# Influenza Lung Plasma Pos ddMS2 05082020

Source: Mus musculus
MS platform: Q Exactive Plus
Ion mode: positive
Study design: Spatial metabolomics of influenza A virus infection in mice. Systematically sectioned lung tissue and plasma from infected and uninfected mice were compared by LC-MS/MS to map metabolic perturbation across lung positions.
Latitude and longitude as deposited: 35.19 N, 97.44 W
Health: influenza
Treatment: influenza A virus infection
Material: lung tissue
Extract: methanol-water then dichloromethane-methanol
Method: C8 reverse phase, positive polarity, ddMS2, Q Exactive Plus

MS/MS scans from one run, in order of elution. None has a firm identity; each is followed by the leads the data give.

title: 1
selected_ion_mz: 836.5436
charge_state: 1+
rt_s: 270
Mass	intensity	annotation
184.0739	999	C5H15NO4P+
651.5349	379
86.0971	374	C5H12N+
125.0002	234	C2H6O4P+
91.0550	122	C7H7+
81.0706	88	C6H9+
67.0551	85	C5H7+
79.0550	81	C6H7+
95.0863	80	C7H11+
71.0863	73	C5H11+
105.0708	59	C8H9+
60.0816	52	C3H10N+
98.9848	49	H4O4P+
131.0859	43	C10H11+
ID: Likely formula C46H78NO10P ([M+H]+, ion C46H79NO10P+). Likely class: Glycerophospholipids. A better scan would help confirm this.

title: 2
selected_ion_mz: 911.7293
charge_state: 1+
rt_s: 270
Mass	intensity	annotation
911.7314	999	C55H100NaO8+ precursor
67.0551	123	C5H7+
823.6414	115
81.0707	104	C6H9+
79.0551	94	C6H7+
95.0861	86	C7H11+
893.6970	75
71.0863	75	C5H11+
93.0703	68	C7H9+
333.2045	57	C18H30NaO4+
772.0894	51
757.3069	47
752.1237	46
773.4329	44
ID: Tentative composition C55H100NaO8+.

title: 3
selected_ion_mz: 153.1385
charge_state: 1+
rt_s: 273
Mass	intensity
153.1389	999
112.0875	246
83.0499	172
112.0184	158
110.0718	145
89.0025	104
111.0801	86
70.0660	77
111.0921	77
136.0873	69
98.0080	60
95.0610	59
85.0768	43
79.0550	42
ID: Composition C9H17N2+; not identified further. This ion alone may not settle the call.

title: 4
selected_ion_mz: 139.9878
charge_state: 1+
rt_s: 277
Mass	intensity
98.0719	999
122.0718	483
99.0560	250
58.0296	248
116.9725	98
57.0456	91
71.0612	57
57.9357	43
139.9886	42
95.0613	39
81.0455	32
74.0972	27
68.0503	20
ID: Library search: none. No formula scored well.

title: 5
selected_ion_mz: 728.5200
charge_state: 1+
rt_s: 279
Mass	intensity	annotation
146.9821	999	C2H5NaO4P+
86.0971	834	C5H12N+
339.2895	690	C19H40NaO3+
95.0861	602	C7H11+
67.0551	599	C5H7+
81.0707	542	C6H9+
669.4465	511
728.5219	437	C38H76NNaO8P+ precursor
69.0708	423	C5H9+
57.0707	402	C4H9+
71.0863	364	C5H11+
337.2753	353	C21H37O3+
545.4570	337	C33H62NaO4+
55.0551	260	C4H7+
ID: Likely formula C38H76NO8P ([M+Na]+, ion C38H76NNaO8P+). Likely class: Glycerophospholipids.

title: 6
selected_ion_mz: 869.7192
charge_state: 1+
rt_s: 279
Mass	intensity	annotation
869.7213	999	C53H98NaO7+ precursor
95.0863	237	C7H11+
81.0707	177	C6H9+
67.0551	144	C5H7+
69.0706	117	C5H9+
575.5052	109
93.0707	106	C7H9+
277.2172	103	C18H29O2+
91.0551	72	C7H7+
107.0858	61	C8H11+
109.1021	59	C8H13+
71.0863	58	C5H11+
184.0746	58	C9H12O4+•
587.4681	57
ID: Tentative composition C53H98NaO7+.

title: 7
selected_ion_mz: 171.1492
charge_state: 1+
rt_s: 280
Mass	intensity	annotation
171.1496	999	C9H19N2O+ precursor
72.0452	771	C3H6NO+
89.0716	760	C3H9N2O+
83.0863	224	C6H11+
55.0551	151	C4H7+
84.0452	66	C4H6NO+
93.0581	57
130.0503	46
94.0612	46
130.1594	39
92.0499	36	C6H6N+
93.0533	34
69.0706	19
74.0968	18
ID: Likely formula C9H18N2O ([M+H]+, ion C9H19N2O+).
Possible structures for C9H18N2O [M+H]+ (probability): 3-Cyclohexyl-1,1-dimethylurea, CN(C)C(=O)NC1CCCCC1 28% | not listed 72%

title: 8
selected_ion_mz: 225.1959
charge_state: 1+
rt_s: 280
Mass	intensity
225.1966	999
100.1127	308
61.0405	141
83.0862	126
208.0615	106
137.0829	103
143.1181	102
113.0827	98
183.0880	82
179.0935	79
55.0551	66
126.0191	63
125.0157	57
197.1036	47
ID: [M+H]+ of C13H24N2O: Dicyclohexylurea, O=C(NC1CCCCC1)NC1CCCCC1.
